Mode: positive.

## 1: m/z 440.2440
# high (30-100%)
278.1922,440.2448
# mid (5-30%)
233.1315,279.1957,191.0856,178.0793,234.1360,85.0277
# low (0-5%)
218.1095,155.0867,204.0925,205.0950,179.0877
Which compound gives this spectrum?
Ion formula probably C26H34NO5+. A better scan would help confirm this. tR 232 s.

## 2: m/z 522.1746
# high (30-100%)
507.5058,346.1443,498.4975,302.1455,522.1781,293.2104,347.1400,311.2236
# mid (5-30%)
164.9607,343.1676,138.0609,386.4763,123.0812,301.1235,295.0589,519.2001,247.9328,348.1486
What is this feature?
Mass differences fit C6H8O6 to 346.1443. Low-mass fragments fit 123.0812 C8H11O+. tR 233 s.

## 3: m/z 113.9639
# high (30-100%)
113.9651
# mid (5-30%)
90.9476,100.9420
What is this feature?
Reads as iron adduct ion (FeC2H4NO+). A better scan would help confirm this. Estimated probability 0.94. tR 236 s.

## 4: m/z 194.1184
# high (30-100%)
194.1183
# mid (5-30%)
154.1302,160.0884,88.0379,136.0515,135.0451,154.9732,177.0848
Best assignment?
Ion formula probably C11H16NO2+. A better scan would help confirm this. tR 239 s.

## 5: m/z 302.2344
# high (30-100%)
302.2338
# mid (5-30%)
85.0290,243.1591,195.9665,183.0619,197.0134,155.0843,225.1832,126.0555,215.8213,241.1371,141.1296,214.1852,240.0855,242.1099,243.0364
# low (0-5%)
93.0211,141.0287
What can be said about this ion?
Ion formula C16H32NO4+; adduct and structure open. A better scan would help confirm this. tR 240 s.

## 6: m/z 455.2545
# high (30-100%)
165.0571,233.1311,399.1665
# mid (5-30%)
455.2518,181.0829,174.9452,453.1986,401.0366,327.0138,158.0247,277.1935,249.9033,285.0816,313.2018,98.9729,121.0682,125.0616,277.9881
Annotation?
Fragments: 313.2018 C17H29O5+, 181.0829 C5H13N2O5+. Ion formula probably C26H35N2O5+. Much of the strong signal is not assigned to this ion. tR 242 s.

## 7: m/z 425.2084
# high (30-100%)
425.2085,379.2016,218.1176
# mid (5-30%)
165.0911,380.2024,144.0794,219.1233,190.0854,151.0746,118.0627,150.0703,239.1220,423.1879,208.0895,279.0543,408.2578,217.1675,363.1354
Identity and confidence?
Assigned ions: 379.2016 C23H27N2O3+, 218.1176 C13H16NO2+, 165.0911 C10H13O2+. Ion C24H29N2O5+, likely [M+H]+ of C24H28N2O5; structure open. Estimated probability 0.78. tR 243 s.

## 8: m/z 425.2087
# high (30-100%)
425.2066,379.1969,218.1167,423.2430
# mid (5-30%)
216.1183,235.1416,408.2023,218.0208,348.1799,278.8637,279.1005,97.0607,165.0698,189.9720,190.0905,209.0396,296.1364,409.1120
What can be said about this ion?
Ion formula probably C24H29N2O5+. A better scan would help confirm this. tR 244 s.

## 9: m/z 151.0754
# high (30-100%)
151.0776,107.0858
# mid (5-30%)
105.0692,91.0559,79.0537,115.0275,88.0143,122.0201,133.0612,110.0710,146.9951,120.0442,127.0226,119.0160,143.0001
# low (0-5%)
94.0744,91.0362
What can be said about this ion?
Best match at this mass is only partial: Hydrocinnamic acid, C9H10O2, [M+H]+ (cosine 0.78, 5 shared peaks). Formula candidates: C9H11O2+, score 0.42. Mass differences fit CO2 to 107.0858, CH2O2 to 105.0692. Low-mass fragments fit 110.0710 C5H8N3+, 107.0858 C8H11+, 79.0537 C6H7+. tR 245 s.

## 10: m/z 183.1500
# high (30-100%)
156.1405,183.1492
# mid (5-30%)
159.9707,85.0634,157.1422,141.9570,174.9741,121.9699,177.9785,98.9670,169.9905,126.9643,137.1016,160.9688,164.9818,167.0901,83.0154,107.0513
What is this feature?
Ion formula C10H19N2O+; adduct and structure open. A better scan would help confirm this. Much of the strong signal is not assigned to this ion. tR 246 s.

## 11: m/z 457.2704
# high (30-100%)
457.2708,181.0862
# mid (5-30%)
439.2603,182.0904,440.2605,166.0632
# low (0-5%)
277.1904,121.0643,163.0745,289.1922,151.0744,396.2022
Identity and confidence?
Peaks explained: 439.2603 C26H35N2O4+, 277.1904 C16H25N2O2+, 181.0862 C10H13O3+. Ion C26H37N2O5+, likely [M+H]+ of C26H36N2O5; structure open. Estimated probability 0.83. tR 247 s.

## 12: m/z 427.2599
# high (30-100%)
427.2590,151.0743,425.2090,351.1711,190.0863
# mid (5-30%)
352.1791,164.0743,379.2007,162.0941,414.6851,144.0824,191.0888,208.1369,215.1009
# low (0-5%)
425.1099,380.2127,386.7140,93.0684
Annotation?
Main product ions: 379.2007 C23H27N2O3+, 190.0863 C11H12NO2+. Ion formula probably C25H35N2O4+. tR 247 s.

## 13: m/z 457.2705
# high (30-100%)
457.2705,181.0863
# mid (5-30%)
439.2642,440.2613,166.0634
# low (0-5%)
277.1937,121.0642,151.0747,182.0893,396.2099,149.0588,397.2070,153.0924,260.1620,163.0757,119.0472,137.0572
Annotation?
Ion formula probably C26H37N2O5+. A better scan would help confirm this. Estimated probability 0.79. tR 248 s.

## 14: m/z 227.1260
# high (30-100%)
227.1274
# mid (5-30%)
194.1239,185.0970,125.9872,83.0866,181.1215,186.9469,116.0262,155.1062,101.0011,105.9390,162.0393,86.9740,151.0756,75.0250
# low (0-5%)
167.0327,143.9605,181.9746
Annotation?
Mass differences fit CH2O2 to 181.1215. tR 249 s.

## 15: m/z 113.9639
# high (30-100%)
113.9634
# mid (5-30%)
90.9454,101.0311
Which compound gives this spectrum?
Reads as iron adduct ion (FeC2H4NO+). A better scan would help confirm this. Estimated probability 0.94. tR 249 s.

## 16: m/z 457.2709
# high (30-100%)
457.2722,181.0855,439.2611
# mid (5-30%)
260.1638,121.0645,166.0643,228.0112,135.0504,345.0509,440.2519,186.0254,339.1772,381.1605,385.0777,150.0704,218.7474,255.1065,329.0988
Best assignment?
Fragment formulas: 439.2611 C26H35N2O4+, 181.0855 C10H13O3+. Ion formula probably C26H37N2O5+. tR 250 s.

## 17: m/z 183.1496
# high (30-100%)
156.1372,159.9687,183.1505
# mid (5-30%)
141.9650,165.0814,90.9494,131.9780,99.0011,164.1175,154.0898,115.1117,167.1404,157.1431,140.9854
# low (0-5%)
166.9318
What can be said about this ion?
Ion formula C10H19N2O+; adduct and structure open. A better scan would help confirm this. tR 251 s.

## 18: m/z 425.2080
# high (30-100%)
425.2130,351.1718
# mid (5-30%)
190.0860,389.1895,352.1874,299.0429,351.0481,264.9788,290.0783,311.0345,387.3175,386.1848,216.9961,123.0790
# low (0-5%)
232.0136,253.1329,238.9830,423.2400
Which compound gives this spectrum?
No confident match or formula. tR 251 s.

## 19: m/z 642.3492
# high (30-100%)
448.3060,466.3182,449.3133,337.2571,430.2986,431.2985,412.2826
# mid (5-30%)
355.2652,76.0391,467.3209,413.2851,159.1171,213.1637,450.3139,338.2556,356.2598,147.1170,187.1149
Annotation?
Fragments: 466.3182 C26H44NO6+, 449.3133 C23H45O8+, 448.3060 C26H42NO5+, 355.2652 C24H35O2+. Ion C32H52NO12+, likely [M+H]+ of C32H51NO12; structure open. Estimated probability 0.88. tR 253 s.
Ranked candidates for C32H51NO12 [M+H]+: CC(CCC(=O)NCC(=O)O)C1CCC2C3C(O)CC4CC(OC5OC(C(=O)O)C(O)C(O)C5O)CCC4(C)C3CC(O)C12C, p=9% | CC(CCC(=O)NCC(=O)O)C1CCC2C3CCC4CC(OC5OC(C(=O)O)C(O)C(O)C5O)CC(O)C4(C)C3CC(O)C12C, p=5% | CC(CCC(=O)NCC(=O)O)C1CCC2C3C(OC4OC(C(=O)O)C(O)C(O)C4O)C(O)C4CC(O)CCC4(C)C3CCC12C (in silico), p=5% | CC(CCC(=O)NCC(=O)O)C1CCC2C3C(O)C(OC4OC(C(=O)O)C(O)C(O)C4O)C4CC(O)CCC4(C)C3CCC12C (in silico), p=3% | none of these, p=78%

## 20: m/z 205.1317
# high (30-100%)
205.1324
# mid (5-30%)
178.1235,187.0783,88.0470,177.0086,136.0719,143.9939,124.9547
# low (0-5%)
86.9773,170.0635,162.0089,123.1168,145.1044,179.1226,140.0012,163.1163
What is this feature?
Ion formula probably C10H18N2NaO+. This ion alone may not settle the call. tR 255 s.

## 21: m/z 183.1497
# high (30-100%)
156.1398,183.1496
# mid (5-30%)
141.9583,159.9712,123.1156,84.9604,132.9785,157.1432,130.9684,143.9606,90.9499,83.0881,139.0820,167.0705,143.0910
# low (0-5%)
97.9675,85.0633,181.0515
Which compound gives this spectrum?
Ion formula C10H19N2O+; adduct and structure open. A better scan would help confirm this. tR 257 s.

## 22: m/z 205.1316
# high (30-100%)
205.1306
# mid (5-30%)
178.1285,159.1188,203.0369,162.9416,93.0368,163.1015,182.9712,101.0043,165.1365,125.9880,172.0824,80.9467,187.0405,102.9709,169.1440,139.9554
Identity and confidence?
Ion formula probably C10H18N2NaO+. This ion alone may not settle the call. tR 259 s.

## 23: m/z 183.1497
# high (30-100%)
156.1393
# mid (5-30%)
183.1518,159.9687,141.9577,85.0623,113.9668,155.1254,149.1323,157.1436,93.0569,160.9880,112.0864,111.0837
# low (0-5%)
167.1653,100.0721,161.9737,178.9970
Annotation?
Ion C10H19N2O+, likely [M+H]+ of C10H18N2O; structure open. A better scan would help confirm this. Estimated probability 0.92. tR 260 s.

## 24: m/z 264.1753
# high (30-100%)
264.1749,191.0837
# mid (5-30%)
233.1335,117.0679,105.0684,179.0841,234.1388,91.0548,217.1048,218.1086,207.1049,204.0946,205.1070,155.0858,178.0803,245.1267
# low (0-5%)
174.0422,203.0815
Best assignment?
Ion formula C19H22N+; adduct and structure open. A better scan would help confirm this. tR 260 s.

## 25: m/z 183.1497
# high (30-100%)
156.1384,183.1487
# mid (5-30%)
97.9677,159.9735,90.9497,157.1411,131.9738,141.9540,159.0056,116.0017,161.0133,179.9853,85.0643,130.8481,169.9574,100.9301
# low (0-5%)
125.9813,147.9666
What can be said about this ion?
Ion formula probably C10H19N2O+. Estimated probability 0.76. tR 261 s.

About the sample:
Source: Homo sapiens
Instrument: maXis 4G
Preparation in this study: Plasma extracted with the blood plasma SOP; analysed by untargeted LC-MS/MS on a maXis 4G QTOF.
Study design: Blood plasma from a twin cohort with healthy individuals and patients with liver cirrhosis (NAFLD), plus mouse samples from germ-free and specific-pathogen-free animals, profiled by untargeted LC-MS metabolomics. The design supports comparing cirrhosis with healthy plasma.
Clinical group: liver cirrhosis
Material: blood plasma
Project: Nobel twin study blood plasma
MassIVE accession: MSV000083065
